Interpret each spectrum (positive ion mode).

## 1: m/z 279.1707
86.096, 226 (C5H12N+)
87.100, 29
107.090, 43
117.073, 31
120.081, 550 (C8H10N+)
121.089, 48
123.079, 34 (C8H11O+)
130.065, 29 (C9H8N+)
151.062, 45
152.063, 32
159.077, 45 (C6H11N2O3+)
163.113, 33 (C11H15O+)
166.089, 161
167.085, 56 (C13H11+)
179.071, 39 (C10H11O3+)
179.109, 43
207.113, 34 (C11H15N2O2+ loss of C4H8O)
232.113, 72
237.092, 43
243.126, 113
243.156, 39
248.072, 37
252.082, 31
255.147, 30
257.079, 51
259.102, 32
261.064, 38
279.169, 999 (precursor)
Result: [M+H]+ of C15H22N2O3; a weak lead is H-Leu-Phe-OH, CC(C)CC(N)C(=O)NC(Cc1ccccc1)C(=O)O or something close to it. Likely class: Carboxylic acids and derivatives. Retention 147 s.
Candidates for C15H22N2O3 [M+H]+, with the chance of each: 0.18 H-Leu-Phe-OH, CC(C)CC(N)C(=O)NC(Cc1ccccc1)C(=O)O; 0.07 H-Ile-Phe, CCC(C)C(N)C(=O)NC(Cc1ccccc1)C(=O)O; 0.75 not listed

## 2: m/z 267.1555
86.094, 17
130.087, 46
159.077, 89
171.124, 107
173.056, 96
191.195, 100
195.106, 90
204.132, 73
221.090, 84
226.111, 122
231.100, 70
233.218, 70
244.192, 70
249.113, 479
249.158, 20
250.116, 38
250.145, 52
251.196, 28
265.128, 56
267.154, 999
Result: Ion formula C13H24NaO4+; adduct and structure open. This scan alone may not settle the call. Retention 153 s.

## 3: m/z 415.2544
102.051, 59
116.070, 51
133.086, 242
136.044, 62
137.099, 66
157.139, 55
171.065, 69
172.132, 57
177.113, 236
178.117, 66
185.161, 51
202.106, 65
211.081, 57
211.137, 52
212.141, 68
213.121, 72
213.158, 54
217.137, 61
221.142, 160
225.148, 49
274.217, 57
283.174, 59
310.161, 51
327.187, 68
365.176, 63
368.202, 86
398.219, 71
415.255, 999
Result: Ion formula C18H39O10+; adduct and structure open. This scan alone may not settle the call. Retention 153 s.

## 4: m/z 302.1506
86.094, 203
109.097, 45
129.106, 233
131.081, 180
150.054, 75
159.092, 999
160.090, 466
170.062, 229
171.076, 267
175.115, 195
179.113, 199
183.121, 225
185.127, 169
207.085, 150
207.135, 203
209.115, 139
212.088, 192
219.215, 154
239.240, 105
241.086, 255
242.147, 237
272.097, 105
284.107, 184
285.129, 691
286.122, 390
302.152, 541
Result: Ion formula probably C16H20N3O3+. This scan alone may not settle the call. Some main peaks are unassigned, so the spectrum may be mixed. Retention 144 s.

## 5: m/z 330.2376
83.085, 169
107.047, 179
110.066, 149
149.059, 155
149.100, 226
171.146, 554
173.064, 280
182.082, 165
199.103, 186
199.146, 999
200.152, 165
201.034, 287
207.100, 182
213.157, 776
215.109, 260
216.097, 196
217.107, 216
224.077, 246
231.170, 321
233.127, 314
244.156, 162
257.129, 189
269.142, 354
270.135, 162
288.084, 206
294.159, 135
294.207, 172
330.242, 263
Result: Fragments with one fitting formula: 83.085 C6H11+. No formula scored well. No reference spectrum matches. Retention 148 s.

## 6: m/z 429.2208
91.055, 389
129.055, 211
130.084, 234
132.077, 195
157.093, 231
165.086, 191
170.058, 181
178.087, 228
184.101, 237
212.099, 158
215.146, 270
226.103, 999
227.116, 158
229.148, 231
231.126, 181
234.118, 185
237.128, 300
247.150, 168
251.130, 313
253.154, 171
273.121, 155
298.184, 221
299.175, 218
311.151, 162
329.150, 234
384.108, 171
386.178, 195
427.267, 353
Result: Ion formula probably C18H34N2NaO8+. This ion alone may not settle the call. Retention 157 s.

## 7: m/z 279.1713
86.096, 359 (C5H12N+)
88.021, 24
103.053, 77 (C8H7+)
105.067, 63 (C3H9N2O2+)
120.080, 153 (C8H10N+)
121.082, 64
126.969, 77
137.131, 49
149.021, 67
149.129, 41 (C6H17N2O2+)
158.118, 55 (C8H16NO2+)
166.086, 466 (C9H12NO2+)
167.082, 49 (C8H11N2O2+)
168.060, 40
185.099, 33
187.094, 76
189.114, 76
214.117, 33
225.152, 63
231.106, 46
232.112, 38
240.045, 82
242.069, 54
259.112, 72
260.112, 78
260.140, 33
277.115, 95
279.171, 999 (precursor)
Result: [M+H]+ of C15H22N2O3; a weak lead is H-Ile-Phe, CCC(C)C(N)C(=O)NC(Cc1ccccc1)C(=O)O or something close to it. Likely class: Carboxylic acids and derivatives. Retention 152 s.
Candidates for C15H22N2O3 [M+H]+, with the chance of each: 0.15 H-Ile-Phe, CCC(C)C(N)C(=O)NC(Cc1ccccc1)C(=O)O; 0.14 H-Leu-Phe-OH, CC(C)CC(N)C(=O)NC(Cc1ccccc1)C(=O)O; 0.71 not listed

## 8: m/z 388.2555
88.039, 80
120.080, 90
133.063, 82
133.089, 84
166.060, 89
171.147, 115
176.085, 85
176.117, 114
177.056, 119 (C10H9O3+)
197.084, 77
199.187, 94
203.135, 104
207.140, 192
211.109, 105
215.145, 95
226.149, 77
236.113, 125
272.165, 80
315.214, 90
323.022, 87
325.148, 95
345.106, 92
352.169, 85
369.269, 87
371.226, 999 (C16H35O9+ loss of NH3)
372.235, 87
386.193, 114
388.259, 157
Result: Likely Octaethylene glycol, OCCOCCOCCOCCOCCOCCOCCOCCO (C16H34O9, [M+NH4]+). This scan alone may not settle the call. Retention 140 s.
Candidates for C16H34O9 [M+NH4]+, with the chance of each: 0.76 Octaethylene glycol, OCCOCCOCCOCCOCCOCCOCCOCCO; 0.24 not listed

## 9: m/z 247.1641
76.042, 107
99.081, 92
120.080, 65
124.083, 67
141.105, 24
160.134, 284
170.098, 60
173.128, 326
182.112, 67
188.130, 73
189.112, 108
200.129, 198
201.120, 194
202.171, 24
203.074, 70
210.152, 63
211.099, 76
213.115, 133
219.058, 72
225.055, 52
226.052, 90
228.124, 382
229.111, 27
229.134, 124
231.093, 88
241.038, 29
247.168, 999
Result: Candidate ion formulas, none certain: C11H23N2O4+ 0.13. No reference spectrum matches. Retention 151 s.

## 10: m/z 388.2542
89.058, 36
129.105, 26
133.085, 138 (C6H13O3+ (*CCOCCOCCO))
136.076, 42
175.113, 21
177.110, 78
207.139, 20
221.140, 46
261.108, 24
265.176, 24
283.178, 56
371.228, 999 (C16H35O9+ loss of NH3)
372.234, 105
378.245, 24
386.178, 27
388.253, 387 (precursor)
Result: Likely Octaethylene glycol, OCCOCCOCCOCCOCCOCCOCCOCCO (C16H34O9, [M+NH4]+). Likely class: Organooxygen compounds. Retention 146 s.
Candidates for C16H34O9 [M+NH4]+, with the chance of each: 0.86 Octaethylene glycol, OCCOCCOCCOCCOCCOCCOCCOCCO; 0.14 not listed

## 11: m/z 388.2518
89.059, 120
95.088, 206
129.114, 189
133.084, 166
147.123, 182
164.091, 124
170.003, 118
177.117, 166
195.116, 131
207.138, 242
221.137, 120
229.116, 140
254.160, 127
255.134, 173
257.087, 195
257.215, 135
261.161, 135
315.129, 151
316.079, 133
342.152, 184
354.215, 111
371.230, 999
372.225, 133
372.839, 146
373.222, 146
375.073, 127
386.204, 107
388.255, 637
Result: Ion formula C16H38NO9+; adduct and structure open. This scan alone may not settle the call. Retention 143 s.

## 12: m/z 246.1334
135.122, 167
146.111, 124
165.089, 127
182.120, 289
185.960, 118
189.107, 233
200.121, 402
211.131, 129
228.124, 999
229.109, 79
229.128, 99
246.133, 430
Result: Ion formula C11H20NO5+; adduct and structure open. This scan alone may not settle the call. Retention 158 s.

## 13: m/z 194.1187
97.991, 145
120.080, 999 (C8H10N+ loss of C3H6O2)
121.101, 113 (C9H13+ loss of C2H3NO2)
131.046, 119
133.025, 78
147.993, 61
178.087, 192 (C10H12NO2+ loss of CH4)
194.116, 872 (precursor)
Result: Ion formula probably C11H16NO2+. This scan alone may not settle the call. Retention 147 s.

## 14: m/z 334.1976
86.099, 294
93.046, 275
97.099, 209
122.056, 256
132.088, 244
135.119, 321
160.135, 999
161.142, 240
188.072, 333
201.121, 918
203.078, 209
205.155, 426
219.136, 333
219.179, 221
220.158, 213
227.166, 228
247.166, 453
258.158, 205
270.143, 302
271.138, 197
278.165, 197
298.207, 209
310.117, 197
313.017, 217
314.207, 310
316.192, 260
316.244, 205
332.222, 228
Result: Ion formula C14H28N3O6+; adduct and structure open. This scan alone may not settle the call. Retention 156 s.

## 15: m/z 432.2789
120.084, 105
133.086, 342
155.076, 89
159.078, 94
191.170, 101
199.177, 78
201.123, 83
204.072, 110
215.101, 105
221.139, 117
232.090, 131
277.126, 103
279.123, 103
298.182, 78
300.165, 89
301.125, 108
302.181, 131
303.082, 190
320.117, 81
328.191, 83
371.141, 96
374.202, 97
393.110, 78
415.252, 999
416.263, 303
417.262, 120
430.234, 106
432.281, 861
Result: Ion formula probably C18H42NO10+. This ion alone may not settle the call. Retention 151 s.

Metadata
Source: Homo sapiens
Mass spectrometer: maXis
Preparation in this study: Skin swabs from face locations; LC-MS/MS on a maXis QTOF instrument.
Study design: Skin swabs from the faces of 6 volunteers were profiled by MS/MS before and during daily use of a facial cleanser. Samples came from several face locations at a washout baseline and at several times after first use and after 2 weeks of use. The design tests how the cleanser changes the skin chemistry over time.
Treatment: Colgate facial cleanser
Time: day 14, 4 hours after use
Material: facial skin swab
Project: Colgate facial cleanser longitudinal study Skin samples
